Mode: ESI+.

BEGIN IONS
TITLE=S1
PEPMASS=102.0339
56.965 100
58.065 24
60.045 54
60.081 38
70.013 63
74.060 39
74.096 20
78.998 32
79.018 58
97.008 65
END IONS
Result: No formula scored well. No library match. The spectrum may be mixed. RT 678 s. CE 30.

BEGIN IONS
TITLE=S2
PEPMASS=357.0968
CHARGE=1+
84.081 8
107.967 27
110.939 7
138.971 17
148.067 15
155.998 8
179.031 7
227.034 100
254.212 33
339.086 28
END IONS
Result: Ion formula probably C19H17O7+. Estimated probability 0.51. RT 679 s. CE 30.
Peak assignments: m/z 339.086 C19H15O6+ loss of H2O | m/z 227.034 C13H7O4+ loss of C6H10O3

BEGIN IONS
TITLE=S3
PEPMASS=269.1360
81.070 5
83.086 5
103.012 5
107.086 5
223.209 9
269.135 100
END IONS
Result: C12H22NaO5+; most likely C12H22O5 as [M+Na]+. No structure assigned. Another ion of the same compound would help confirm this. Estimated probability 0.93. RT 679 s. CE 30.
Peak assignments: m/z 269.135 C12H22NaO5+ precursor | m/z 107.086 C8H11+ loss of C4H11NaO5 | m/z 83.086 C6H11+ loss of C6H11NaO5 | m/z 81.070 C6H9+ loss of C6H13NaO5

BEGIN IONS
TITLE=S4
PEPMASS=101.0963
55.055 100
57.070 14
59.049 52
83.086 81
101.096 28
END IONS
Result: C6H13O+; most likely C6H12O as [M+H]+. No structure assigned. Estimated probability 0.73. RT 680 s. CE 30.
Peak assignments: m/z 101.096 C6H13O+ precursor | m/z 83.086 C6H11+ loss of H2O | m/z 59.049 C3H7O+ loss of C3H6 | m/z 57.070 C4H9+ loss of C2H4O | m/z 55.055 C4H7+ loss of C2H6O

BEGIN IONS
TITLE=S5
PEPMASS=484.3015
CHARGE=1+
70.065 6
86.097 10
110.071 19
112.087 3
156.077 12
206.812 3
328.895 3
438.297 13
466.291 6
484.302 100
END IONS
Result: C24H42N3O7+; most likely C24H41N3O7 as [M+H]+. No structure assigned. Likely class: Carboxylic acids and derivatives. A better scan would help confirm this. Estimated probability 0.77. RT 680 s. CE 30.
Peak assignments: m/z 484.302 C24H42N3O7+ precursor | m/z 466.291 C24H40N3O6+ loss of H2O | m/z 438.297 C23H40N3O5+ loss of CH2O2 | m/z 156.077 C6H10N3O2+ | m/z 112.087 C5H10N3+ | m/z 110.071 C5H8N3+ | m/z 86.097 C5H12N+ | m/z 70.065 C4H8N+

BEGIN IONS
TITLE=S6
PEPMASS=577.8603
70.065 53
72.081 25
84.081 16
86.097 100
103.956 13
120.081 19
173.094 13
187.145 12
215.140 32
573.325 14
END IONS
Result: By mass alone: 120.081 C8H10N+, 86.097 C5H12N+, 84.081 C5H10N+, 72.081 C4H10N+, 70.065 C4H8N+. No formula scored well. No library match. RT 681 s. CE 30.

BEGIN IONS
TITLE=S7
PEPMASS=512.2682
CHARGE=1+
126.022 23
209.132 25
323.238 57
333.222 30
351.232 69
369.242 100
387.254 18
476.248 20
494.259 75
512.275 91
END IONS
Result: Losses from the precursor: H2O to 494.259, 2 H2O to 476.248. No formula scored well. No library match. RT 681 s. CE 30.

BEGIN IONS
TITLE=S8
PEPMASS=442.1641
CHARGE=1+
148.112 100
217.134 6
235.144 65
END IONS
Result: Tentative formulas, best first: C19H28N3O7S+ (score 0.85, explains 100%). The first would be C19H27N3O7S as [M+H]+. If C19H28N3O7S+: main product ions: 235.144 C13H19N2O2+, 217.134 C13H17N2O+, 148.112 C10H14N+. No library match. RT 682 s. CE 30.

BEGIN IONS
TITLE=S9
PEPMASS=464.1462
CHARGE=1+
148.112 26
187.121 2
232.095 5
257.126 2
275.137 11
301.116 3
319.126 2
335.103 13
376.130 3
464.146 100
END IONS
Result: Losses from the precursor: C5H7NO3 to 335.103. Tentative formulas, best first: C19H27N3NaO7S+ (score 0.82, explains 96%). The first would be C19H27N3O7S as [M+Na]+. If C19H27N3NaO7S+: fragment formulas: 376.130 C16H23N3NaO4S+, 335.103 C14H20N2NaO4S+, 319.126 C14H20N2NaO5+, 301.116 C14H18N2NaO4+, 275.137 C13H20N2NaO3+, 257.126 C13H18N2NaO2+, 232.095 C11H15NNaO3+, 187.121 C10H16N2Na+, 148.112 C10H14N+. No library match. RT 682 s. CE 30.

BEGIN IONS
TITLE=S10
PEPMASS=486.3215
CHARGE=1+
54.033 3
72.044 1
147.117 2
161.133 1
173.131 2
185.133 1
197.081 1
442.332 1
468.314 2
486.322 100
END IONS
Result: C29H44NO5+; most likely C29H43NO5 as [M+H]+. No structure assigned. Estimated probability 0.76. RT 683 s. CE 30.
Peak assignments: m/z 486.322 C29H44NO5+ precursor | m/z 442.332 C28H44NO3+ loss of CO2 | m/z 197.081 C10H13O4+ | m/z 185.133 C14H17+ | m/z 161.133 C12H17+ | m/z 147.117 C11H15+ | m/z 72.044 C3H6NO+ | m/z 54.033 C3H4N+

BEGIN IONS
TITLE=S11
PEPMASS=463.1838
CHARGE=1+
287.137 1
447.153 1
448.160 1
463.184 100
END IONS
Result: Likely Diferuloyl putrescine, COc1cc(C=CC(=O)NCCCCNC(=O)C=Cc2ccc(O)c(OC)c2)ccc1O (C24H28N2O6, [M+Na]+). Likely class: Cinnamic acids and derivatives. Another ion of the same compound would help confirm this. Estimated probability 0.89. RT 684 s. CE 30.
Peak assignments: m/z 463.184 C24H28N2NaO6+ precursor | m/z 448.160 C23H25N2NaO6+• | m/z 447.153 C23H24N2NaO6+ loss of CH4 | m/z 287.137 C14H20N2NaO3+ loss of C10H8O3

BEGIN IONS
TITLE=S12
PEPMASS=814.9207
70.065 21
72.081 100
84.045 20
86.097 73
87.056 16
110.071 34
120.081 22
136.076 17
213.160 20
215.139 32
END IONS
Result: By mass alone: 136.076 C8H10NO+, 120.081 C8H10N+, 110.071 C5H8N3+, 87.056 C3H7N2O+, 86.097 C5H12N+, 72.081 C4H10N+, 70.065 C4H8N+. No formula scored well. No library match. RT 686 s. CE 30.

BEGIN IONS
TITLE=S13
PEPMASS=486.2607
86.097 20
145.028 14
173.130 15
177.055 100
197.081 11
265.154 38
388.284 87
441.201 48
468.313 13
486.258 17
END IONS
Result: Losses from the precursor: H3PO4 to 388.284. By mass alone: 86.097 C5H12N+. No formula scored well. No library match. RT 686 s. CE 30.

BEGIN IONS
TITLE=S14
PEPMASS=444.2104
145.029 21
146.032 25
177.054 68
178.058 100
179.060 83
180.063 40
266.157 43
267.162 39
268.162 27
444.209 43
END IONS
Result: No formula scored well. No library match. RT 686 s. CE 30.

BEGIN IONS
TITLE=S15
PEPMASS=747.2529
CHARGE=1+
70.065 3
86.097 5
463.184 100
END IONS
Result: Tentative formulas, best first: C40H40N2NaO11+ (score 0.18, explains 95%). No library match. RT 688 s. CE 30.

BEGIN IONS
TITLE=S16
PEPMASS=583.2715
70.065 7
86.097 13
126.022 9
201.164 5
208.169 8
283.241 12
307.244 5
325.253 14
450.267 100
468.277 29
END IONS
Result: By mass alone: 86.097 C5H12N+, 70.065 C4H8N+. No formula scored well. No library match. RT 688 s. CE 30.

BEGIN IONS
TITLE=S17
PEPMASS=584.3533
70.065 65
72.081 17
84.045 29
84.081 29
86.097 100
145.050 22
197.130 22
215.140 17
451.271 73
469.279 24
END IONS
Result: By mass alone: 145.050 C6H9O4+, 86.097 C5H12N+, 84.081 C5H10N+, 84.045 C4H6NO+, 72.081 C4H10N+, 70.065 C4H8N+. Tentative formulas, best first: C29H50N3O9+ (score 0.25, explains 90%). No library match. The spectrum may be mixed. RT 689 s. CE 30.

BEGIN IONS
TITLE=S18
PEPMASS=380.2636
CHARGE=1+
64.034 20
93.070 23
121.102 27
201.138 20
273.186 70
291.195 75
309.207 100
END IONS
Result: By mass alone: 121.102 C9H13+, 93.070 C7H9+. No formula scored well. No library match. RT 689 s. CE 30.

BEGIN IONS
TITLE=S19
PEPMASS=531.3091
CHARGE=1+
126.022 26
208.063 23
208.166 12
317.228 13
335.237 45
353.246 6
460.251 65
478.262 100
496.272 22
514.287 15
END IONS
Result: C26H47N2O7S+; most likely C26H43NO7S as [M+NH4]+. No structure assigned. Estimated probability 0.96. RT 689 s. CE 30.
Chance of each structure for C26H43NO7S [M+NH4]+: 7-oxo-taurodeoxycholate, CC(CCC(=O)NCCS(=O)(=O)O)C1CCC2C3C(=O)CC4CC(O)CCC4(C)C3CC(O)C12C 0.30 | not listed 0.70
Peak assignments: m/z 496.272 C26H42NO6S+ loss of H2O + NH3 | m/z 478.262 C26H40NO5S+ loss of 2 H2O + NH3 | m/z 460.251 C26H38NO4S+ loss of H9NO3 | m/z 353.246 C16H37N2O4S+ loss of C10H10O3 | m/z 126.022 C2H8NO3S+

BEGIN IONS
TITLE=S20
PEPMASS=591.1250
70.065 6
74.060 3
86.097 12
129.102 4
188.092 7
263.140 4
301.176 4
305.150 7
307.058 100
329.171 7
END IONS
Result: By mass alone: 86.097 C5H12N+, 70.065 C4H8N+. No formula scored well. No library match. RT 689 s. CE 30.

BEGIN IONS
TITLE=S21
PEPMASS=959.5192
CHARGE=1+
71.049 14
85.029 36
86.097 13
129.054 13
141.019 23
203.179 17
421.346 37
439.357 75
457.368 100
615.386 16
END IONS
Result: By mass alone: 141.019 C6H5O4+, 129.054 C6H9O3+, 86.097 C5H12N+, 85.029 C4H5O2+, 71.049 C4H7O+. No formula scored well. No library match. RT 690 s. CE 30.

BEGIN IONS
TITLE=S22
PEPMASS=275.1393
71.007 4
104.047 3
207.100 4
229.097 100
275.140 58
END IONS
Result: Ion formula probably C15H19N2O3+. Estimated probability 0.62. RT 690 s. CE 30.
Peak assignments: m/z 275.140 C15H19N2O3+ precursor | m/z 229.097 C13H13N2O2+ loss of C2H6O

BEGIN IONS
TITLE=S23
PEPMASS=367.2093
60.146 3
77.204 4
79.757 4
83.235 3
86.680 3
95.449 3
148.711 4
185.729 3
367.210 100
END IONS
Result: Ion formula probably C18H32NaO6+. A better scan would help confirm this. RT 690 s. CE 30.

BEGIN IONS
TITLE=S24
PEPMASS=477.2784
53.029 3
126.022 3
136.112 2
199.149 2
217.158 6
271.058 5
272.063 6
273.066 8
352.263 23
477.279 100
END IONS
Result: By mass alone: 136.112 C9H14N+. No formula scored well. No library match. RT 692 s. CE 30.

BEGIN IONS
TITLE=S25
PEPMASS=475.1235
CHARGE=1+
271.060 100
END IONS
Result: [M+H]+ of C23H22O11; a weak lead is Apigenin 7-O-(6''-O-acetylglucoside), CC(=O)OCC1OC(Oc2cc(O)c3c(=O)cc(-c4ccc(O)cc4)oc3c2)C(O)C(O)C1O or something close to it. A better scan would help confirm this. Estimated probability 0.56. RT 693 s. CE 30.
Peak assignments: m/z 271.060 C15H11O5+

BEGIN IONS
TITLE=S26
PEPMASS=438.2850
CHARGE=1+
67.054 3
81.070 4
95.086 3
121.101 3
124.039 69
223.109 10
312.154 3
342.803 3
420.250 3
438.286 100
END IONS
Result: Ion formula probably C24H40NO6+. Another ion of the same compound would help confirm this. Estimated probability 0.84. RT 693 s. CE 30.
Peak assignments: m/z 438.286 C24H40NO6+ precursor | m/z 124.039 C6H6NO2+ | m/z 95.086 C7H11+ | m/z 81.070 C6H9+

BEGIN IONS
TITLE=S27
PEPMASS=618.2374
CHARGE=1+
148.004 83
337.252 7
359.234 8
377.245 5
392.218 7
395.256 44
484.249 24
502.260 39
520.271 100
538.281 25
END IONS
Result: [M+Na]+ of C26H45NO10S2; a weak lead is 3-Sulfocholyltaurine, CC(CCC(=O)NCCS(=O)(=O)O)C1CCC2C3C(O)CC4CC(OS(=O)(=O)O)CCC4(C)C3CC(O)C12C or something close to it. Estimated probability 0.51. RT 695 s. CE 30.
Chance of each structure for C26H45NO10S2 [M+Na]+: 3-Sulfocholyltaurine, CC(CCC(=O)NCCS(=O)(=O)O)C1CCC2C3C(O)CC4CC(OS(=O)(=O)O)CCC4(C)C3CC(O)C12C 0.14 | CC(CCC(=O)NCCS(=O)(=O)O)C1CCC2C3C(OS(=O)(=O)O)CC4CC(O)CCC4(C)C3CC(O)C12C 0.09 | CC(CCC(=O)NCCS(=O)(=O)O)C1CCC2C3C(OS(=O)(=O)O)C(O)C4CC(O)CCC4(C)C3CCC12C 0.07 | not listed 0.70
Peak assignments: m/z 538.281 C26H45NNaO7S+ loss of SO3 | m/z 520.271 C26H43NNaO6S+ loss of H2O4S | m/z 502.260 C25H42O8S+• | m/z 484.249 C25H40O7S+• | m/z 337.252 C24H33O+

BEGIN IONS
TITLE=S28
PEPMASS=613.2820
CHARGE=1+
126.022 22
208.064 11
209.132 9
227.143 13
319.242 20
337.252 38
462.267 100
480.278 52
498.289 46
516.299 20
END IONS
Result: Ion formula C26H49N2O10S2+; adduct and structure open. RT 695 s. CE 30.

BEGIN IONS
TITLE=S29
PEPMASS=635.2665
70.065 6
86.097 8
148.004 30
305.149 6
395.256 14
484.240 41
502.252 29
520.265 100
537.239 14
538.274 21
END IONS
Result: Ion formula probably C26H48N2NaO10S2+. Another ion of the same compound would help confirm this. Estimated probability 0.74. RT 695 s. CE 30.
Peak assignments: m/z 502.252 C21H44NO8S2+ loss of C5H4NNaO2 | m/z 484.240 C21H42NO7S2+ loss of C5H6NNaO3 | m/z 305.149 C16H21N2O4+ | m/z 148.004 C2H7NNaO3S+ | m/z 86.097 C5H12N+ | m/z 70.065 C4H8N+

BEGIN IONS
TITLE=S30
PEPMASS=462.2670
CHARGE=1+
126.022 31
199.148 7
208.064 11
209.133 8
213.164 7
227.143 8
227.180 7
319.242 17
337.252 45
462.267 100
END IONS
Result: Ion formula probably C26H40NO4S+. May be an in-source fragment. Estimated probability 0.64. RT 695 s. CE 30.
Peak assignments: m/z 462.267 C26H40NO4S+ precursor | m/z 337.252 C24H33O+ loss of C2H7NO3S | m/z 319.242 C24H31+ loss of C2H9NO4S | m/z 227.180 C17H23+ | m/z 227.143 C16H19O+ | m/z 213.164 C16H21+ | m/z 209.133 C16H17+ | m/z 208.064 C7H14NO4S+ | m/z 199.148 C15H19+ | m/z 126.022 C2H8NO3S+

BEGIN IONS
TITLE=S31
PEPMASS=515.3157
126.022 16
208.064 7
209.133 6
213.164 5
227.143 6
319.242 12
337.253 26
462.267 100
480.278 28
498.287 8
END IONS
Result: Ion formula probably C26H47N2O6S+. Likely class: Steroids and steroid derivatives. Estimated probability 0.79. RT 695 s. CE 30.
Peak assignments: m/z 498.287 C26H44NO6S+ loss of NH3 | m/z 480.278 C26H42NO5S+ loss of H2O + NH3 | m/z 462.267 C26H40NO4S+ loss of 2 H2O + NH3 | m/z 227.143 C16H19O+ | m/z 213.164 C16H21+ | m/z 208.064 C7H14NO4S+ | m/z 126.022 C2H8NO3S+

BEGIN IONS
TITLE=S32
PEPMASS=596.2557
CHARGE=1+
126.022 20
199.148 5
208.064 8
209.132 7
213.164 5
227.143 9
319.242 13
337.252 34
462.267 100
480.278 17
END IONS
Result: Ion formula C26H46NO10S2+; adduct and structure open. RT 695 s. CE 30.

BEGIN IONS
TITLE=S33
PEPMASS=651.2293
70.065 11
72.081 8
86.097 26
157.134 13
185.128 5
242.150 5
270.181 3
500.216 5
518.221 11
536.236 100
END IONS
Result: By mass alone: 157.134 C8H17N2O+, 86.097 C5H12N+, 72.081 C4H10N+, 70.065 C4H8N+. No formula scored well. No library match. RT 696 s. CE 30.

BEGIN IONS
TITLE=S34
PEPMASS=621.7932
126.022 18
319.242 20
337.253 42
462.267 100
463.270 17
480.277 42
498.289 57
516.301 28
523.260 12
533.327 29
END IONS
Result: No formula scored well. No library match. RT 696 s. CE 30.

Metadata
MS platform: Thermo Q Exactive Orbitrap
Run details: run type: pooled QC; material: Feces; chromatography: Reversed phase; Thermo Hypersil GOLD aQ (100 x 2.1mm,1.9um)
Project: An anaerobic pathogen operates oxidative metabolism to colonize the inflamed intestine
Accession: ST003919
